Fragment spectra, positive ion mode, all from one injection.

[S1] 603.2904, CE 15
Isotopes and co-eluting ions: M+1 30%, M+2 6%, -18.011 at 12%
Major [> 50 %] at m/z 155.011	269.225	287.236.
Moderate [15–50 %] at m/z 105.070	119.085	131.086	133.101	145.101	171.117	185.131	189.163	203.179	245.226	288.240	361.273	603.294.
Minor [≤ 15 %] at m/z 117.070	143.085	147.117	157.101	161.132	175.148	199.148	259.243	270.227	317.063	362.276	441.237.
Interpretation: Tentative composition C29H48O11P+. Elutes at 896 s.
Peaks: 603.294 precursor; 361.273 C23H37O3+; 317.063 C9H18O10P+; 259.243 C19H31+; 245.226 C18H29+; 203.179 C15H23+; 199.148 C15H19+; 175.148 C13H19+; 171.117 C13H15+; 157.101 C12H13+; 155.011 C3H8O5P+; 147.117 C11H15+; 145.101 C11H13+; 143.085 C11H11+; 133.101 C10H13+; 131.086 C10H11+; 119.085 C9H11+; 117.070 C9H9+; 105.070 C8H9+

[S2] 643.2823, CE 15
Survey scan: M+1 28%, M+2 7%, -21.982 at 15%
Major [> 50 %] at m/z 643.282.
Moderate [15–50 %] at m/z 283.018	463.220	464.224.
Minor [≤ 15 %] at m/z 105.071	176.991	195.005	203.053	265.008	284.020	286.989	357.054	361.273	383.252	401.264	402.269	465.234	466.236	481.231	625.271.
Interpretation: Ion formula C29H49NaO12P+; adduct and structure open. Elutes at 900 s.

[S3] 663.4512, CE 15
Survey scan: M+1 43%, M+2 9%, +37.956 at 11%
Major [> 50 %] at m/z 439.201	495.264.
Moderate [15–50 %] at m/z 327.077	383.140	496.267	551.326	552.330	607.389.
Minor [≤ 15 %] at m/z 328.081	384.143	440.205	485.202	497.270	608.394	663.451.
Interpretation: Tentative composition C42H64O4P+. The call may need more than this one scan. Elutes at 917 s.

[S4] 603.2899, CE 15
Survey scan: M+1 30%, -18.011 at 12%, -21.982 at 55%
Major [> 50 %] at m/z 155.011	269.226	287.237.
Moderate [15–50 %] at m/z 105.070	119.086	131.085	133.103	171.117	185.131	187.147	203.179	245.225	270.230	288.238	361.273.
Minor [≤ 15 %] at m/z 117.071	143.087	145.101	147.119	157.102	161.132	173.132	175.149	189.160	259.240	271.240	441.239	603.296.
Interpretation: Tentative composition C29H48O11P+. Elutes at 946 s.
Peaks: 603.296 precursor; 441.239 C23H38O6P+; 361.273 C23H37O3+; 287.237 C20H31O+; 269.226 C20H29+; 245.225 C18H29+; 203.179 C15H23+; 175.149 C13H19+; 173.132 C13H17+; 171.117 C13H15+; 157.102 C12H13+; 155.011 C3H8O5P+; 145.101 C11H13+; 131.085 C10H11+; 119.086 C9H11+; 117.071 C9H9+; 105.070 C8H9+

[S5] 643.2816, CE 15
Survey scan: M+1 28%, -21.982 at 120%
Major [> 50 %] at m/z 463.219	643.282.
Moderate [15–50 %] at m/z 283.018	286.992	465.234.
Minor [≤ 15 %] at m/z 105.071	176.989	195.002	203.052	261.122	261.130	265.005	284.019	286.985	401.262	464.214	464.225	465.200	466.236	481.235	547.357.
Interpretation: Precursor loses C6H10O5 to 481.235. Low-mass fragments fit 105.071 C8H9+. Formula: undetermined. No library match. Elutes at 947 s.

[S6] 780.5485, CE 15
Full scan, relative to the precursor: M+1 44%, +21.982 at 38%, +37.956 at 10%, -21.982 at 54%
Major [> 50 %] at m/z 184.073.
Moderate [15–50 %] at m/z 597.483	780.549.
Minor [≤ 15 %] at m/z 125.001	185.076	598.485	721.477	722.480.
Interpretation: Tentative composition C42H80NNaO8P+. Likely class: Glycerophospholipids. Elutes at 949 s.
Peaks: 780.549 precursor; 721.477 C39H71NaO8P+

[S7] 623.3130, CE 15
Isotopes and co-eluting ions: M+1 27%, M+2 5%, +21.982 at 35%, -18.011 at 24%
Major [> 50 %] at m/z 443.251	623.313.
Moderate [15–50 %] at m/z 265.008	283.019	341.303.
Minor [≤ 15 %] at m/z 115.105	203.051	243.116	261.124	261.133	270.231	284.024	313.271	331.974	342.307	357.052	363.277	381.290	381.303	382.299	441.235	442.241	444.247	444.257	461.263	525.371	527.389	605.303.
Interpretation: Precursor loses C6H10O5 to 461.263, C6H12O6 to 443.251. Formula: undetermined. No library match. Elutes at 950 s.

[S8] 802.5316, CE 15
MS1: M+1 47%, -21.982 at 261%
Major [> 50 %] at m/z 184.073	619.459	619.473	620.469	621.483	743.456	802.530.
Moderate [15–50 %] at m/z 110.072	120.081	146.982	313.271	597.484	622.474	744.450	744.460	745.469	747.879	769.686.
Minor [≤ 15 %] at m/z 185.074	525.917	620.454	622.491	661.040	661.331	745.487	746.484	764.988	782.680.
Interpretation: Precursor loses C6H12O6 to 622.474. Low-mass fragments fit 120.081 C8H10N+. Often a marker: 120.081 (phenylalanine immonium); isomers are possible. Formula: undetermined. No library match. Elutes at 950 s.

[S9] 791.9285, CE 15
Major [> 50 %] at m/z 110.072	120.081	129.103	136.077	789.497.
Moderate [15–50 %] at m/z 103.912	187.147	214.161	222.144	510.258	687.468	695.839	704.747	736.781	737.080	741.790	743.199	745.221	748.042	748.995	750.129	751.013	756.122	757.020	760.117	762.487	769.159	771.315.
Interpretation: Low-mass fragments fit 129.103 C6H13N2O+, 120.081 C8H10N+. Often a marker: 120.081 (phenylalanine immonium); isomers are possible. Formula: undetermined. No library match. The spectrum may be mixed. Elutes at 962 s.

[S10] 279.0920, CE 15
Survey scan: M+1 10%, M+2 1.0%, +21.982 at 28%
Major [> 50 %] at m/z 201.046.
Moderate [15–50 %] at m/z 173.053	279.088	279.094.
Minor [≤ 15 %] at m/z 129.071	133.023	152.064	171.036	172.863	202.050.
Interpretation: Ion formula C18H16OP+; adduct and structure open. This scan alone may not settle the call. Elutes at 979 s.

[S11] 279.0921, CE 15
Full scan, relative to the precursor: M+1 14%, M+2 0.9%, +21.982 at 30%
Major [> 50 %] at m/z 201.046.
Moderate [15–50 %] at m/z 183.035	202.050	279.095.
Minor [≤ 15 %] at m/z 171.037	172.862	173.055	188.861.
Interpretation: [M+H]+ of C18H15OP; best candidate, uncertain: Triphenylphosphine oxide, O=P(c1ccccc1)(c1ccccc1)c1ccccc1. Likely class: Benzene and substituted derivatives. This scan alone may not settle the call. Elutes at 990 s.
Peaks: 279.095 precursor; 201.046 C12H10OP+
Ranked candidates for C18H15OP [M+H]+: Triphenylphosphine oxide, O=P(c1ccccc1)(c1ccccc1)c1ccccc1 (0.67); none of these (0.33)

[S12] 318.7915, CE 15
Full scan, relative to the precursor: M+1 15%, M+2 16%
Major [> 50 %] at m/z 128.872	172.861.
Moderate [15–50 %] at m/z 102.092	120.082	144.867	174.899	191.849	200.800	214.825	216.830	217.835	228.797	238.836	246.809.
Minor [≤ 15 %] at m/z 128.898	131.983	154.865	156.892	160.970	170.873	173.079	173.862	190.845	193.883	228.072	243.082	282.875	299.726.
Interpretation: Precursor loses SO3 to 238.836. Low-mass fragments fit 102.092 C5H12NO+. Formula: undetermined. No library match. Elutes at 992 s.

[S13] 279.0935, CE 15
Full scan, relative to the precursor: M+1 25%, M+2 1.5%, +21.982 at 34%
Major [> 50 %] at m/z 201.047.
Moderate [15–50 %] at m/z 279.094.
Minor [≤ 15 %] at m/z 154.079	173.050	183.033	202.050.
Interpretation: [M+H]+ of C18H15OP; best candidate, uncertain: Triphenylphosphine oxide, O=P(c1ccccc1)(c1ccccc1)c1ccccc1. This scan alone may not settle the call. Elutes at 1007 s.
Peaks: 279.094 precursor; 201.047 C12H10OP+
Ranked candidates for C18H15OP [M+H]+: Triphenylphosphine oxide, O=P(c1ccccc1)(c1ccccc1)c1ccccc1 (0.58); none of these (0.42)

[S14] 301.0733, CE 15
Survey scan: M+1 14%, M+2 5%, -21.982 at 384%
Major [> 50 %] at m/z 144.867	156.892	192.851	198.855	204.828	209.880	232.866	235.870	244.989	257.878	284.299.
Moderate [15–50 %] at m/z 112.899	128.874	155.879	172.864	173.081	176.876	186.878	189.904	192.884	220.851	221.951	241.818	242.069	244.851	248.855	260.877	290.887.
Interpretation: Ion formula C18H15NaOP+; adduct and structure open. This ion alone may not settle the call. Some main peaks are unassigned, so the spectrum may be mixed. Elutes at 1016 s.

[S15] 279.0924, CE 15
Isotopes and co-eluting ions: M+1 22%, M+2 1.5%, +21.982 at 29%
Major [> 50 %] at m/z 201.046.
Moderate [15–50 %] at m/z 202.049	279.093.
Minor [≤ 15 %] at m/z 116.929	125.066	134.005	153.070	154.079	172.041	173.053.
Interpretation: Likely formula C18H15OP ([M+H]+, ion C18H16OP+). Likely class: Benzene and substituted derivatives. This scan alone may not settle the call. Elutes at 1023 s.
Peaks: 279.093 precursor; 201.046 C12H10OP+
Ranked candidates for C18H15OP [M+H]+: Triphenylphosphine oxide, O=P(c1ccccc1)(c1ccccc1)c1ccccc1 (0.10); none of these (0.90)

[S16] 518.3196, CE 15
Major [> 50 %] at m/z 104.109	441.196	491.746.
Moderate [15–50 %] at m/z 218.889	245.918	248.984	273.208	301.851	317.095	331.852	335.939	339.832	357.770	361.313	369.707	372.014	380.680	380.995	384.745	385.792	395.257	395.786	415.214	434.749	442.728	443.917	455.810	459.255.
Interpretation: Tentative composition C24H50NNaO7P+. Some main peaks are unassigned, so the spectrum may be mixed. The spectrum may be mixed. Elutes at 1031 s.

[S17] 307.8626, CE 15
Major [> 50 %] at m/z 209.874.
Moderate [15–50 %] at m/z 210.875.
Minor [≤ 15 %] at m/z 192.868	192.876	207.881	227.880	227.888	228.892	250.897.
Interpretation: Likely inorganic or metal-containing ion. This scan alone may not settle the call. The spectrum may be mixed. Elutes at 1035 s.

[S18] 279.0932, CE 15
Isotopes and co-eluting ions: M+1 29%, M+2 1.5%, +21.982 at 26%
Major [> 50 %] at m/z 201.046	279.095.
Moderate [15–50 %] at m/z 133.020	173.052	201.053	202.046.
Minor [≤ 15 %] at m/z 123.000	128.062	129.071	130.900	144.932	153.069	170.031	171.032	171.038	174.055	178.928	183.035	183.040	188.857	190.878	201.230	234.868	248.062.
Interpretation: [M+H]+ of C18H15OP; best candidate, uncertain: Triphenylphosphine oxide, O=P(c1ccccc1)(c1ccccc1)c1ccccc1. Likely class: Benzene and substituted derivatives. This scan alone may not settle the call. Elutes at 1059 s.
Peaks: 279.095 precursor; 201.046 C12H10OP+; 123.000 C6H4OP+
Ranked candidates for C18H15OP [M+H]+: Triphenylphosphine oxide, O=P(c1ccccc1)(c1ccccc1)c1ccccc1 (0.67); none of these (0.33)

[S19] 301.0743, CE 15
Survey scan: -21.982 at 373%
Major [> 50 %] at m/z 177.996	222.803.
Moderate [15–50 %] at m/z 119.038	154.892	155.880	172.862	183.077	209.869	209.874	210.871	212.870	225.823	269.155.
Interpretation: Ion formula C18H15NaOP+; adduct and structure open. This ion alone may not settle the call. Some main peaks are unassigned, so the spectrum may be mixed. Elutes at 1088 s.

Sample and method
Instrument: Waters SYNAPT G2-S
